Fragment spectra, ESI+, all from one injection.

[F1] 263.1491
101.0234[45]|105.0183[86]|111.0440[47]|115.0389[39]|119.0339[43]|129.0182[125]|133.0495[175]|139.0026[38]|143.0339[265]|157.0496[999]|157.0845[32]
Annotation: Ion C12H23O6+, likely [M+H]+ of C12H22O6; structure open. Much of the strong signal is not assigned to this ion. Elutes at 350 s.

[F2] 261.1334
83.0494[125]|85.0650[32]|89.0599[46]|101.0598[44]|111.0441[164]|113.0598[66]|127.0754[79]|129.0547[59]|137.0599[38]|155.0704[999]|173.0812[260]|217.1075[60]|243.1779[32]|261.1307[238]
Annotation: Reads as magnesium adduct ion (MgC12H19N3O2+). Elutes at 233 s.

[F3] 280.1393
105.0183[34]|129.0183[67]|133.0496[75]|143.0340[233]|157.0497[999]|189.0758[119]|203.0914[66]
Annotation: Ion C11H22NO7+, likely [M+NH4]+ of C11H18O7; structure open. Much of the strong signal is not assigned to this ion. Elutes at 358 s.

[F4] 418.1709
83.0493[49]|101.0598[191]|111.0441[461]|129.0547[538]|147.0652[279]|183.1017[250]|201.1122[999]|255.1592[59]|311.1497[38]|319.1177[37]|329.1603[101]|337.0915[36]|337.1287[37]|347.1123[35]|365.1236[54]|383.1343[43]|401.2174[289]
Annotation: Ion C18H28NO10+, likely [M+NH4]+ of C18H24O10; structure open. A better scan would help confirm this. Elutes at 195 s.
Peak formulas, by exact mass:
383.1343: C18H23O9+
365.1236: C18H21O8+
329.1603: C16H25O7+
255.1592: C14H23O4+
201.1122: C10H17O4+
183.1017: C10H15O3+
147.0652: C6H11O4+
129.0547: C6H9O3+
111.0441: C6H7O2+
101.0598: C5H9O2+
83.0493: C5H7O+

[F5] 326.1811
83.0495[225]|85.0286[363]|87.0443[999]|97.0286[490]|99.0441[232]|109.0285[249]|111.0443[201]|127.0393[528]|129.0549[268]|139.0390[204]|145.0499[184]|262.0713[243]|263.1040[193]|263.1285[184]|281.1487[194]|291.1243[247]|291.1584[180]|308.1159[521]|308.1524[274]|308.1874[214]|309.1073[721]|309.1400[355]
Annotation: Best ion formula, uncertain: C13H28NO8+. The call may need more than this one scan. Elutes at 76 s.
Peak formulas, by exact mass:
145.0499: C6H9O4+
139.0390: C7H7O3+
129.0549: C6H9O3+
127.0393: C6H7O3+
111.0443: C6H7O2+
109.0285: C6H5O2+
99.0441: C5H7O2+
97.0286: C5H5O2+
87.0443: C4H7O2+
85.0286: C4H5O2+
83.0495: C5H7O+

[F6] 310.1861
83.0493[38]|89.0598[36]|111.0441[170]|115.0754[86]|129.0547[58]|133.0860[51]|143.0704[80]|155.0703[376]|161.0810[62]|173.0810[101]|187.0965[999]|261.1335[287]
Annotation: Ion C13H28NO7+, likely [M+NH4]+ of C13H24O7; structure open. Much of the strong signal is not assigned to this ion. Elutes at 311 s.

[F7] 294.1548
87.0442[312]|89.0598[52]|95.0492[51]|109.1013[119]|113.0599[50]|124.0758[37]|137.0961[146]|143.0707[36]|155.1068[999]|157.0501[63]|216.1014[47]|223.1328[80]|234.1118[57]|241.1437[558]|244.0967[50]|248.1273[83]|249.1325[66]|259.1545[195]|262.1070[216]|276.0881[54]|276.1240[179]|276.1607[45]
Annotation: Best ion formula, uncertain: C12H24NO7+. Another ion of the same compound would help confirm this. Elutes at 225 s.
Peak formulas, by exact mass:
249.1325: C11H21O6+
157.0501: C7H9O4+
155.1068: C9H15O2+
137.0961: C9H13O+
113.0599: C6H9O2+
109.1013: C8H13+
95.0492: C6H7O+
89.0598: C4H9O2+
87.0442: C4H7O2+

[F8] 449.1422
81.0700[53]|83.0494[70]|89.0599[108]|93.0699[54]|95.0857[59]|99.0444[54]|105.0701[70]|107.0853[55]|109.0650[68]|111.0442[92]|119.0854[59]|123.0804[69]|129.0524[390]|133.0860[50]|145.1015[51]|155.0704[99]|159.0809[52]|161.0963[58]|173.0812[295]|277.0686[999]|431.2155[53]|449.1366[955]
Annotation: Fragments with one fitting formula: 155.0704 C8H11O3+, 145.1015 C11H13+, 123.0804 C8H11O+, 119.0854 C9H11+, 111.0442 C6H7O2+, 109.0650 C7H9O+, 107.0853 C8H11+, 105.0701 C8H9+, 99.0444 C5H7O2+, 95.0857 C7H11+, 93.0699 C7H9+, 89.0599 C4H9O2+, 83.0494 C5H7O+, 81.0700 C6H9+. Tentative formulas, best first: C20H26NaO10+ (96% of fragment height). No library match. Elutes at 392 s.

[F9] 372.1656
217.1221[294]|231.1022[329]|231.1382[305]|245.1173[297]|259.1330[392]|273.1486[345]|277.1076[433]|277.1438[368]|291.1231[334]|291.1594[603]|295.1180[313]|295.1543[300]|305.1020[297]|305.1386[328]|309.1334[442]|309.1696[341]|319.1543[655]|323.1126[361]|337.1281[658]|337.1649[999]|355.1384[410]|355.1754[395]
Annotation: Ion C17H26NO8+, likely [M+NH4]+ of C17H22O8; structure open. Elutes at 380 s.
Peak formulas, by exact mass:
355.1384: C17H23O8+
337.1281: C17H21O7+
323.1126: C16H19O7+
309.1334: C16H21O6+
305.1020: C16H17O6+
295.1543: C16H23O5+
295.1180: C15H19O6+
291.1231: C16H19O5+
277.1438: C16H21O4+
277.1076: C15H17O5+
259.1330: C16H19O3+
245.1173: C15H17O3+
231.1382: C15H19O2+
231.1022: C14H15O3+
217.1221: C14H17O2+

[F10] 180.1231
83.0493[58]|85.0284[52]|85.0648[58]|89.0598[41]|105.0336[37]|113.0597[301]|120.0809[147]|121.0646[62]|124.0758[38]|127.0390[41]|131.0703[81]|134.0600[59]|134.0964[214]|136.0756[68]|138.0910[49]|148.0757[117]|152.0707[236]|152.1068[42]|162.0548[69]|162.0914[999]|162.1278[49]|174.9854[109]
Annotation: Best ion formula, uncertain: C7H18NO4+. Another ion of the same compound would help confirm this. Elutes at 83 s.

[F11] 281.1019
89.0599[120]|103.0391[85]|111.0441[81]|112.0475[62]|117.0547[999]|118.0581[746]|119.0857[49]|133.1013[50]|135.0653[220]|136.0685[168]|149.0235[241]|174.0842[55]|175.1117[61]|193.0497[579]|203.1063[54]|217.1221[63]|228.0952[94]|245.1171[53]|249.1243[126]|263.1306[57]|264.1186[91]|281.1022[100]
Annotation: Best ion formula, uncertain: C14H17O6+. Elutes at 279 s.
Peak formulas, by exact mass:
281.1022: C14H17O6+ (precursor)
203.1063: C13H15O2+
193.0497: C10H9O4+
175.1117: C12H15O+
149.0235: C8H5O3+
135.0653: C5H11O4+
133.1013: C10H13+
119.0857: C9H11+
117.0547: C5H9O3+
111.0441: C6H7O2+
103.0391: C4H7O3+
89.0599: C4H9O2+

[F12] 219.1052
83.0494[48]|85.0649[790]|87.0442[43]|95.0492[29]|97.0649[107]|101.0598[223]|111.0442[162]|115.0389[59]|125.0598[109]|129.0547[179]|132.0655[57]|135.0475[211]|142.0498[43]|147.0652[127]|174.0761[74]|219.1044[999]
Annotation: Best ion formula, uncertain: C10H19O3S+. Elutes at 94 s.
Peak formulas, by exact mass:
219.1044: C10H19O3S+ (precursor)
135.0475: C5H11O2S+
129.0547: C6H9O3+
125.0598: C7H9O2+
115.0389: C5H7O3+
111.0442: C6H7O2+
101.0598: C5H9O2+
97.0649: C6H9O+
87.0442: C4H7O2+
85.0649: C5H9O+
83.0494: C5H7O+

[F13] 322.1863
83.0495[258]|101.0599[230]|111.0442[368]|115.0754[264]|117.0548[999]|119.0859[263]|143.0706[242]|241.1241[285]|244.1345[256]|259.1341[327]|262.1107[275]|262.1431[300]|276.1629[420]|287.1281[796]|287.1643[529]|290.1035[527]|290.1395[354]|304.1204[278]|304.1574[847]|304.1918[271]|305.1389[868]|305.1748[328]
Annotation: Best ion formula, uncertain: C14H28NO7+. A better scan would help confirm this. Elutes at 384 s.

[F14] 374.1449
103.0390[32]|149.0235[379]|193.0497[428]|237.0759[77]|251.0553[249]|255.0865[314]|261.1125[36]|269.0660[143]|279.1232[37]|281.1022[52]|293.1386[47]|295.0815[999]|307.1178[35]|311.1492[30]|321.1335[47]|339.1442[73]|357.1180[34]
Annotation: Best ion formula, uncertain: C16H24NO9+. Elutes at 328 s.
Peak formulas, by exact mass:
295.0815: C14H15O7+
281.1022: C14H17O6+
269.0660: C12H13O7+
255.0865: C12H15O6+
237.0759: C12H13O5+
193.0497: C10H9O4+
149.0235: C8H5O3+

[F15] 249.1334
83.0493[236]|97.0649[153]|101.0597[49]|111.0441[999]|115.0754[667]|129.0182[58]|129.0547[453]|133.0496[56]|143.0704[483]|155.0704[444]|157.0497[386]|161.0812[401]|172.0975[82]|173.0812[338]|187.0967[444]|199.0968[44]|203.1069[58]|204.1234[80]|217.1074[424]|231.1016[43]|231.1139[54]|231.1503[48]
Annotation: Neutral losses: CH4O to 217.1074. Tentative formulas, best first: C11H21O6+ (81% of fragment height). Top candidate: [M+H]+ of C11H20O6. Under C11H21O6+: fragment formulas: 217.1074 C10H17O5+, 199.0968 C10H15O4+, 187.0967 C9H15O4+, 173.0812 C8H13O4+, 161.0812 C7H13O4+, 155.0704 C8H11O3+, 143.0704 C7H11O3+, 133.0496 C5H9O4+, 129.0547 C6H9O3+, 129.0182 C5H5O4+, 115.0754 C6H11O2+, 111.0441 C6H7O2+, 101.0597 C5H9O2+, 97.0649 C6H9O+, 83.0493 C5H7O+. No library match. Elutes at 89 s.

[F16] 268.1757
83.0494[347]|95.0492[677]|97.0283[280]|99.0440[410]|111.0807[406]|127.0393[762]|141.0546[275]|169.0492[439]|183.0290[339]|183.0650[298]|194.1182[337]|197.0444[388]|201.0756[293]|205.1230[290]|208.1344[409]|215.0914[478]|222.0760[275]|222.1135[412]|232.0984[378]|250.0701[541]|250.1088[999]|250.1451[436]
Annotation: Composition C11H26NO6+; not identified further. Another ion of the same compound would help confirm this. Elutes at 75 s.

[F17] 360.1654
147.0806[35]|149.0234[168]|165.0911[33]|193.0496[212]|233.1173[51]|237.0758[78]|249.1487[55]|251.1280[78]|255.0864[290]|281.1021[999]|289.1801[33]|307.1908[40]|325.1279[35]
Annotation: Tentatively bis[2-(2-hydroxyethoxy)ethyl] benzene-1,3-dicarboxylate, O=C(OCCOCCO)c1cccc(C(=O)OCCOCCO)c1 or a related isomer (C16H22O8, [M+NH4]+). Likely class: Benzene and substituted derivatives. Elutes at 312 s.
Peak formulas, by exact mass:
281.1021: C14H17O6+
255.0864: C12H15O6+
251.1280: C14H19O4+
249.1487: C15H21O3+
233.1173: C14H17O3+
193.0496: C10H9O4+
149.0234: C8H5O3+
Chance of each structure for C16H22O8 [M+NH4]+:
bis[2-(2-hydroxyethoxy)ethyl] benzene-1,4-dicarboxylate, O=C(OCCOCCO)c1ccc(C(=O)OCCOCCO)cc1: 0.10
bis[2-(2-hydroxyethoxy)ethyl] benzene-1,3-dicarboxylate, O=C(OCCOCCO)c1cccc(C(=O)OCCOCCO)c1: 0.09
something else: 0.81

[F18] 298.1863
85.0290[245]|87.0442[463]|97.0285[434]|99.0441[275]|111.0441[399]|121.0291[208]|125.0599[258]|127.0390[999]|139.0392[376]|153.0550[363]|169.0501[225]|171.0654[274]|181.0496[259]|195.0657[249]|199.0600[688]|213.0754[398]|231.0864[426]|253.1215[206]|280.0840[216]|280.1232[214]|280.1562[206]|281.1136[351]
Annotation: Ion C12H28NO7+, likely [M+NH4]+ of C12H24O7; structure open. A better scan would help confirm this. Elutes at 72 s.
Peak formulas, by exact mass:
153.0550: C8H9O3+
139.0392: C7H7O3+
127.0390: C6H7O3+
125.0599: C7H9O2+
121.0291: C7H5O2+
111.0441: C6H7O2+
99.0441: C5H7O2+
97.0285: C5H5O2+
87.0442: C4H7O2+
85.0290: C4H5O2+
Chance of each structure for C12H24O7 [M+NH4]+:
CCOC(=O)COCCOCCOCCOCCO: 0.43
something else: 0.57

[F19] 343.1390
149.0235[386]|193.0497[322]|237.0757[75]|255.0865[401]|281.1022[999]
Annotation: Tentatively bis[2-(2-hydroxyethoxy)ethyl] benzene-1,4-dicarboxylate, O=C(OCCOCCO)c1ccc(C(=O)OCCOCCO)cc1 or a related isomer (C16H22O8, [M+H]+). Likely class: Benzene and substituted derivatives. Elutes at 313 s.
Peak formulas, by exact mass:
281.1022: C14H17O6+
255.0865: C12H15O6+
237.0757: C12H13O5+
193.0497: C10H9O4+
149.0235: C8H5O3+
Chance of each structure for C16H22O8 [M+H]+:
bis[2-(2-hydroxyethoxy)ethyl] benzene-1,4-dicarboxylate, O=C(OCCOCCO)c1ccc(C(=O)OCCOCCO)cc1: 0.27
bis[2-(2-hydroxyethoxy)ethyl] benzene-1,3-dicarboxylate, O=C(OCCOCCO)c1cccc(C(=O)OCCOCCO)c1: 0.06
something else: 0.67

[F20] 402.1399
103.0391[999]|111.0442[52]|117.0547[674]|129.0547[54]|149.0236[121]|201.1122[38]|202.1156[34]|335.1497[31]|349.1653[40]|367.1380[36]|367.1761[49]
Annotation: Fragments with one fitting formula: 129.0547 C6H9O3+, 117.0547 C5H9O3+, 111.0442 C6H7O2+, 103.0391 C4H7O3+. Formula: undetermined. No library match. Elutes at 383 s.

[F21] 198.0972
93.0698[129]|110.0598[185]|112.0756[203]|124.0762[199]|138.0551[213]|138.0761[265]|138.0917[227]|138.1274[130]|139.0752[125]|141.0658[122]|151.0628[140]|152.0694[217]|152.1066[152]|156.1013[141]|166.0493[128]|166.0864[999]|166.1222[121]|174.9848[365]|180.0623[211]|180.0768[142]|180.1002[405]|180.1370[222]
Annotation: Best ion formula, uncertain: C6H16NO6+. The call may need more than this one scan. Elutes at 97 s.

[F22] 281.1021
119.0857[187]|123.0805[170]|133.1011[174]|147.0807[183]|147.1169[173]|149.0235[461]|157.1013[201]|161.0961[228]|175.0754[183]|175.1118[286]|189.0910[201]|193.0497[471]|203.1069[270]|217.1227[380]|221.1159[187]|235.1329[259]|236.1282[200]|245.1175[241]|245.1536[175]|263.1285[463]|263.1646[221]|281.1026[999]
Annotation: Ion C14H17O6+, likely [M+H]+ of C14H16O6; structure open. Elutes at 322 s.
Peak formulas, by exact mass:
281.1026: C14H17O6+ (precursor)
203.1069: C13H15O2+
193.0497: C10H9O4+
189.0910: C12H13O2+
175.1118: C12H15O+
175.0754: C11H11O2+
161.0961: C11H13O+
157.1013: C12H13+
149.0235: C8H5O3+
147.1169: C11H15+
147.0807: C10H11O+
133.1011: C10H13+
123.0805: C8H11O+
119.0857: C9H11+

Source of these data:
Source given for the study: environmental samples
Mass spectrometer: Q Exactive
Study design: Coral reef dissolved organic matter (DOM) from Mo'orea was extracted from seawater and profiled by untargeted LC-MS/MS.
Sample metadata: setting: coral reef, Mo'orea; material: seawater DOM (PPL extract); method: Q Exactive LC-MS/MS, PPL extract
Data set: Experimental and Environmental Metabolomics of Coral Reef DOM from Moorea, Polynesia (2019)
